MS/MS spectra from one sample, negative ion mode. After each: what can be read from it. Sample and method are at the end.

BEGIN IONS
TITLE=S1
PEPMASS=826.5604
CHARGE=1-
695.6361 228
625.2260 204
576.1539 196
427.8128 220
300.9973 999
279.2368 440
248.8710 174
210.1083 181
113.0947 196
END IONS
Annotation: Best ion formula, uncertain: C45H81NO10P-. Much of the strong signal is not assigned to this ion. It comes off at 10.5 min. Collision energy 40.

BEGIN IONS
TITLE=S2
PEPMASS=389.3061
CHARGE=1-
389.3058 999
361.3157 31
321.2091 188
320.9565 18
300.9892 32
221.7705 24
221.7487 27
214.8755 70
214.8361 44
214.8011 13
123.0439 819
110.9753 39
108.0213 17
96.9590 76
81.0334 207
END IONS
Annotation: [M-H]- of C25H42O3; a weak lead is 1-(3,5-dihydroxyphenyl)nonadecan-2-one, CCCCCCCCCCCCCCCCCC(=O)Cc1cc(O)cc(O)c1 or something close to it. It comes off at 10.5 min. Collision energy 40.
Candidates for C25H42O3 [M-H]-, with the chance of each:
- 1-(3,5-dihydroxyphenyl)nonadecan-2-one, CCCCCCCCCCCCCCCCCC(=O)Cc1cc(O)cc(O)c1: 57%
- 2-[(Z,2S)-2-hydroxynonadec-14-enyl]benzene-1,4-diol, CCCCC=CCCCCCCCCCCCC(O)Cc1cc(O)ccc1O: 9%
- none of these: 34%
Peak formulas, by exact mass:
- 389.3058 = C25H41O3- (precursor)
- 123.0439 = C7H7O2-
- 81.0334 = C5H5O-

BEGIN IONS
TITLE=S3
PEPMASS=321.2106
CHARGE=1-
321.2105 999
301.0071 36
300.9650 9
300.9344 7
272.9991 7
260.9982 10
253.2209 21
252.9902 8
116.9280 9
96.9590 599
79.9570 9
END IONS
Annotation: Formula candidates: C16H33O4S- 0.74. If right, neutral C16H34O4S, [M-H]-. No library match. It comes off at 10.5 min. Collision energy 40.

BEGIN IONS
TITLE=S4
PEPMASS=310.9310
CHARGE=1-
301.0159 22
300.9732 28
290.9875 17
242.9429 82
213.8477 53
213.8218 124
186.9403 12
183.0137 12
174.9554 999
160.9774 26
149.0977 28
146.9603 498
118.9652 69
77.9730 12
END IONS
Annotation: Likely inorganic or metal-containing ion. It comes off at 10.5 min. Collision energy 40.

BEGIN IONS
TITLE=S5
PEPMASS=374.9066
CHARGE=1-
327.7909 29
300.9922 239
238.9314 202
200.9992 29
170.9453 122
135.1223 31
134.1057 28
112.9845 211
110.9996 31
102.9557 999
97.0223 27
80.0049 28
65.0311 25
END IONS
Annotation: Likely salt cluster ion: C5H5O10ClNa5-. This scan alone may not settle the call. It comes off at 10.5 min. Collision energy 40.

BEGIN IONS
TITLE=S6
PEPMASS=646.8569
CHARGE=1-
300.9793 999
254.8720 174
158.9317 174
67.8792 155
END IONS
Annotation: Likely inorganic or metal-containing ion. It comes off at 10.5 min. Collision energy 40.

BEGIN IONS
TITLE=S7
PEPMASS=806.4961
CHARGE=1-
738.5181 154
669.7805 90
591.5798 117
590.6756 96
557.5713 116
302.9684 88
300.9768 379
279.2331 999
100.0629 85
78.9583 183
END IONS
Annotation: Best ion formula, uncertain: C42H74NNaO10P-. This ion alone may not settle the call. It comes off at 10.5 min. Collision energy 40.

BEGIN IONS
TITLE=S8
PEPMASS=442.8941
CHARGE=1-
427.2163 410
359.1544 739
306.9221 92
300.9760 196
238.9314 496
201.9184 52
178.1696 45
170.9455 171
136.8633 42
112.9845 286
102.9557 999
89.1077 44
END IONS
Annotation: Likely inorganic or metal-containing ion. It comes off at 10.5 min. Collision energy 40.

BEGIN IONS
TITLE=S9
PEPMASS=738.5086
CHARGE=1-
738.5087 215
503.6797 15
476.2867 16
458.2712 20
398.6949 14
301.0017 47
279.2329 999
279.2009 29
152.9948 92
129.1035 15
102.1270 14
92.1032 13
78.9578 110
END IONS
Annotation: Ion formula C41H73NO8P-; adduct and structure open. It comes off at 10.5 min. Collision energy 40.

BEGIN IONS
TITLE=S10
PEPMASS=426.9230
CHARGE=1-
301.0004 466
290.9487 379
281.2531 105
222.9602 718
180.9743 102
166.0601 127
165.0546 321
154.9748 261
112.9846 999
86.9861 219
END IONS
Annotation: Likely inorganic or metal-containing ion. It comes off at 10.6 min. Collision energy 40.

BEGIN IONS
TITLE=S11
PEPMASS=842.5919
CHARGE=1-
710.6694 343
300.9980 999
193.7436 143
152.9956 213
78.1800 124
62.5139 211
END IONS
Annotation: Best ion formula, uncertain: C46H85NO10P-. It comes off at 10.6 min. Collision energy 40.

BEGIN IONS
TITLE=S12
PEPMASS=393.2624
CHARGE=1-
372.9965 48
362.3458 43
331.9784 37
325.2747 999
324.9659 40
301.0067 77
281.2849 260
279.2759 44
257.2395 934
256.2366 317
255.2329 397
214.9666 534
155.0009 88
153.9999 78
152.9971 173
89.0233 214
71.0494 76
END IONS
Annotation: No confident formula. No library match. The spectrum may be mixed. It comes off at 10.6 min. Collision energy 40.

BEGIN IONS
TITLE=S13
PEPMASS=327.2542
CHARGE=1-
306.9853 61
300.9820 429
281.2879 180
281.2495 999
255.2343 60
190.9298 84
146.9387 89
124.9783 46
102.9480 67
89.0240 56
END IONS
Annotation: Best ion formula, uncertain: C19H35O4-. It comes off at 10.6 min. Collision energy 40.

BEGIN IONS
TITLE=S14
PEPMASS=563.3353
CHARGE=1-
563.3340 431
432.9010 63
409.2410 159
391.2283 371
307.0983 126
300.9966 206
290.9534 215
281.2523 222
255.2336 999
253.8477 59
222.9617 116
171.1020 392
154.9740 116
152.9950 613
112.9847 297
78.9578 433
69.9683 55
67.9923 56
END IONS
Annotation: Ion formula C28H52O9P-; adduct and structure open. It comes off at 10.6 min. Collision energy 40.

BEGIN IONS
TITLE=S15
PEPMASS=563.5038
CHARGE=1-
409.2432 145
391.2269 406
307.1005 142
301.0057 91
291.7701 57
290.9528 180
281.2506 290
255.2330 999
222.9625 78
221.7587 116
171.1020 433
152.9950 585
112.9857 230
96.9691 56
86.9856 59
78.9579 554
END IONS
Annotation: Best ion formula, uncertain: C36H67O4-. This ion alone may not settle the call. The spectrum may be mixed. It comes off at 10.6 min. Collision energy 40.

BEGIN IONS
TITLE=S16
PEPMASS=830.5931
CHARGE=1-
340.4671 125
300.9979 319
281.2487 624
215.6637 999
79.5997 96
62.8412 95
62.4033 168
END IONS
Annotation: Best ion formula, uncertain: C45H85NO10P-. This scan alone may not settle the call. Much of the strong signal is not assigned to this ion. It comes off at 10.6 min. Collision energy 40.

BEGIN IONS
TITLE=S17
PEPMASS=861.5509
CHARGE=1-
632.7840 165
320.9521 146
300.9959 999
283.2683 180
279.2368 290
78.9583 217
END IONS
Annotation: Tentatively the lipid PI 36:2 (C45H83O13P, [M-H]-). The spectrum may be mixed. It comes off at 10.6 min. Collision energy 40.
Peak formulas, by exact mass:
- 300.9959 = C7H10O11P-
- 78.9583 = O3P-

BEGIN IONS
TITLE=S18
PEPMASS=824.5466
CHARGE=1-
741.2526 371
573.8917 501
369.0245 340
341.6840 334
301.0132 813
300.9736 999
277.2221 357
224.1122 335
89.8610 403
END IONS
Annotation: Best ion formula, uncertain: C45H79NO10P-. This scan alone may not settle the call. The spectrum may be mixed. It comes off at 10.6 min. Collision energy 40.

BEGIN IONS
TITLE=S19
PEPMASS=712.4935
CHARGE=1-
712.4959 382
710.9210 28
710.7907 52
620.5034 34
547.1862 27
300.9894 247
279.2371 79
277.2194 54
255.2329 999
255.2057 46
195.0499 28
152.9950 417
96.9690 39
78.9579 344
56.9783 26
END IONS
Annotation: Ion C39H71NO8P-, likely [M-H]- of C39H72NO8P; structure open. It comes off at 10.6 min. Collision energy 40.

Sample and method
Organism: Triticum aestivum
Instrument: Thermo Q Exactive HF-X Orbitrap
Study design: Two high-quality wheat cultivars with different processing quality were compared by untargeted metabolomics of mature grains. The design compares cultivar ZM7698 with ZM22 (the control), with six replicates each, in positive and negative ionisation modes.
Sample: material: grain; strain: Zhoumai 22; method: negative polarity, C18; extract: 80% methanol; sample source: wheat grains
Project: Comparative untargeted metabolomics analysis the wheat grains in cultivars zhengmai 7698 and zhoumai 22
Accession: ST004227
